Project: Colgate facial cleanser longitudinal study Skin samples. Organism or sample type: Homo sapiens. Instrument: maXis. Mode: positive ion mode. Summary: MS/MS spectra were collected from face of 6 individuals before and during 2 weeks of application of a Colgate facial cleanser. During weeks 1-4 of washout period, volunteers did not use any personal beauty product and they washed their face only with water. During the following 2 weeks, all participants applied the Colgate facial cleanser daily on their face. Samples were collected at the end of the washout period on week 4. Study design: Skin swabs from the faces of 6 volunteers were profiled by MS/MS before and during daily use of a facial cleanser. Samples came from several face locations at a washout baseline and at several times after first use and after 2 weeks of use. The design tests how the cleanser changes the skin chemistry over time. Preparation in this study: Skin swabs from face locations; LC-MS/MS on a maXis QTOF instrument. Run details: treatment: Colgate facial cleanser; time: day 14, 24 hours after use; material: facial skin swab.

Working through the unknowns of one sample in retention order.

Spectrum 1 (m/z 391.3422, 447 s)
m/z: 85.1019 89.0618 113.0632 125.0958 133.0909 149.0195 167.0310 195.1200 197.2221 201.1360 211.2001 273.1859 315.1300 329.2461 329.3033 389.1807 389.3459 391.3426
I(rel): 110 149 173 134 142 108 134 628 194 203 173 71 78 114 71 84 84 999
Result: Ion formula probably C22H47O5+. A better scan would help confirm this. Much of the strong signal is not assigned to this ion.

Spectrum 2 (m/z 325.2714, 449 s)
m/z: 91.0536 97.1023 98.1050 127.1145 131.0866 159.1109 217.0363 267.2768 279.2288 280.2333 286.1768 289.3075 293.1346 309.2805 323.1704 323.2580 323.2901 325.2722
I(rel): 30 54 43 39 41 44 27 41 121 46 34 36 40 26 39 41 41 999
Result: Ion formula probably C20H37O3+. A better scan would help confirm this.

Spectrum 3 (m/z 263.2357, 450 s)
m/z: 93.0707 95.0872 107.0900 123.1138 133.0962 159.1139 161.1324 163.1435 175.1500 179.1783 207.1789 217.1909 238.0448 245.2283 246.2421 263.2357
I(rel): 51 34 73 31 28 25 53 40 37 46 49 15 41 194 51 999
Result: The ion is C18H31O+.

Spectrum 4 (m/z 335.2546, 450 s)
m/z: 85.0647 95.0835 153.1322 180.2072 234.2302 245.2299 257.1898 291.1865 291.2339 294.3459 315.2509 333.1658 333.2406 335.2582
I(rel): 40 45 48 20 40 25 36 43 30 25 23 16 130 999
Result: Ion formula probably C21H35O3+. A better scan would help confirm this.

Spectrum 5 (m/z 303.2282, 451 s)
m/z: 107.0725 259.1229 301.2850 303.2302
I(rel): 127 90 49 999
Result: The ion is C18H32NaO2+. This ion alone may not settle the call.

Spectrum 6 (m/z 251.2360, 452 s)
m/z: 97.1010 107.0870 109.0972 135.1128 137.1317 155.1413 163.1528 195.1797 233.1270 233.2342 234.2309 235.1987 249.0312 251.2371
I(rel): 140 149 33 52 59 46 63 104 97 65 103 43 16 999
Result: C17H31O+; most likely C17H30O as [M+H]+. No structure assigned.

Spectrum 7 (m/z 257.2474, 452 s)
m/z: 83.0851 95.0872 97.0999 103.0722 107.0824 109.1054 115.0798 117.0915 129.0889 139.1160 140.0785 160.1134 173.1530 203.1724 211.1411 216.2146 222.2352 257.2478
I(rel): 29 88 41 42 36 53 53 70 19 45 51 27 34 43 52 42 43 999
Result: C16H33O2+; most likely C16H32O2 as [M+H]+. No structure assigned.

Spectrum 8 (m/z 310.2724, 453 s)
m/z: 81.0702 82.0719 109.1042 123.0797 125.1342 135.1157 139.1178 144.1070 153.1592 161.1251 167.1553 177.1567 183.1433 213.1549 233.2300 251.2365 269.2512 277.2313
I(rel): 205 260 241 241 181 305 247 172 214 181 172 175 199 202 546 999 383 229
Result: Ion formula probably C19H36NO2+. Much of the strong signal is not assigned to this ion.

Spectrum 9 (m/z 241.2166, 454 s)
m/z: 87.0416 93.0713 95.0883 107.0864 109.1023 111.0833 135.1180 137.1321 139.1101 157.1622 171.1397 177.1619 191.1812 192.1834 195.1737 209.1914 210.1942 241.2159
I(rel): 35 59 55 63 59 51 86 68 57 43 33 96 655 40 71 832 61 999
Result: Ion formula probably C15H29O2+. A better scan would help confirm this.

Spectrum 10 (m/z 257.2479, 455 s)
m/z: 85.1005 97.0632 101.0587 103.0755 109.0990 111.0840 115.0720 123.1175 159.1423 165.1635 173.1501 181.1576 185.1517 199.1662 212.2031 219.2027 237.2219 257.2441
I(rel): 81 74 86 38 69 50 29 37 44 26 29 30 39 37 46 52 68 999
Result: Fragments with one fitting formula: 85.1005 C6H13+.

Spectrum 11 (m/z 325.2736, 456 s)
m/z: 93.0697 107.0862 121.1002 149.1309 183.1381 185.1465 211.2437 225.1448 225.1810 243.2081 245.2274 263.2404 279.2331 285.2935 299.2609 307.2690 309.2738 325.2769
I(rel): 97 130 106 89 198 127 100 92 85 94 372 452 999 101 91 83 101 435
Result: Ion formula probably C20H37O3+.
Peaks:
- 325.2769 C20H37O3+ (precursor)
- 279.2331 C18H31O2+ (loss of C2H6O)
- 245.2274 C18H29+ (loss of C2H8O3)
- 183.1381 C11H19O2+ (loss of C9H18O)
- 121.1002 C9H13+
- 107.0862 C8H11+
- 93.0697 C7H9+

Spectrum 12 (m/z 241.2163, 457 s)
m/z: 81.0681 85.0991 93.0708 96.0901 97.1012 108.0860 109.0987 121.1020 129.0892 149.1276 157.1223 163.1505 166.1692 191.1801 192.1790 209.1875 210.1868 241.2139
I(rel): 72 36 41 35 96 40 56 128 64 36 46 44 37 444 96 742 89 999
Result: Ion formula probably C15H29O2+. A better scan would help confirm this.

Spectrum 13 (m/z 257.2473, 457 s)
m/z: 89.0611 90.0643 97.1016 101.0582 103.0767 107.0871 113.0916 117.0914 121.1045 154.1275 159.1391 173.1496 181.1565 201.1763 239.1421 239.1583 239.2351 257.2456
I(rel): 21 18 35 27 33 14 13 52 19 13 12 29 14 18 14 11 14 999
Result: C16H33O2+; most likely C16H32O2 as [M+H]+. No structure assigned.

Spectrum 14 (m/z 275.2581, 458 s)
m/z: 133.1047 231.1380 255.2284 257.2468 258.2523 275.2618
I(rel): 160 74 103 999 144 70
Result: Ion formula probably C16H35O3+.
Peaks:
- 257.2468 C16H33O2+ (loss of H2O)

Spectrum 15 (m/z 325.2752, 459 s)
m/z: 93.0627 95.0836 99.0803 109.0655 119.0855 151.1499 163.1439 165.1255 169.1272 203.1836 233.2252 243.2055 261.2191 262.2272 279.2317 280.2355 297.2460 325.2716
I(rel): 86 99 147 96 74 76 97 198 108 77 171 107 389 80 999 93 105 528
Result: Ion formula probably C20H37O3+.
Peaks:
- 325.2716 C20H37O3+ (precursor)
- 279.2317 C18H31O2+ (loss of C2H6O)
- 261.2191 C18H29O+ (loss of C2H8O2)
- 233.2252 C17H29+ (loss of C3H8O3)
- 119.0855 C9H11+
- 109.0655 C7H9O+
- 99.0803 C6H11O+
